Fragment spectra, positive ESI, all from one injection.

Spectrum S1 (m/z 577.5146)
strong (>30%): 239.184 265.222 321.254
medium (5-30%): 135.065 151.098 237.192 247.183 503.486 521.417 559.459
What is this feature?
The ion is C37H69O4+. This scan alone may not settle the call. It comes off at 1801 s.

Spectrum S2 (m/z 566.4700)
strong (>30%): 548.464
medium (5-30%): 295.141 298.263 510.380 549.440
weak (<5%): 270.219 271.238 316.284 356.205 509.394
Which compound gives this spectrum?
A weak lead: Cer 34:3;O4, C34H63NO5, [M+H]+. It comes off at 1801 s.
Peak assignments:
548.464 C34H62NO4+
298.263 C22H34+•
270.219 C19H28N+

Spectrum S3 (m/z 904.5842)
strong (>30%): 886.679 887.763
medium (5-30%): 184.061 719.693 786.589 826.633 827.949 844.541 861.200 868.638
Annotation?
Ion formula probably C47H87NO13P+. Some main peaks are unassigned, so the spectrum may be mixed. It comes off at 1800 s.

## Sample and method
Species: Homo sapiens
Instrument: LTQ Orbitrap Velos
Study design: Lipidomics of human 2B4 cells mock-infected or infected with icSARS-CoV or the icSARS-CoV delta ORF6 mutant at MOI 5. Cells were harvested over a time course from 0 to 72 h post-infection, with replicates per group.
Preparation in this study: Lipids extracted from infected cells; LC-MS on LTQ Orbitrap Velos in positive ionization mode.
This injection: material: cells; treatment: icSARS-CoV delta ORF6 mutant infection; strain: 2B4; dose: MOI 5; method: lipidomics, positive ionization, LTQ Orbitrap Velos; time: 0 h post-infection
Dataset: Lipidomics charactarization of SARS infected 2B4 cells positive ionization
Keywords: proteomics
MassIVE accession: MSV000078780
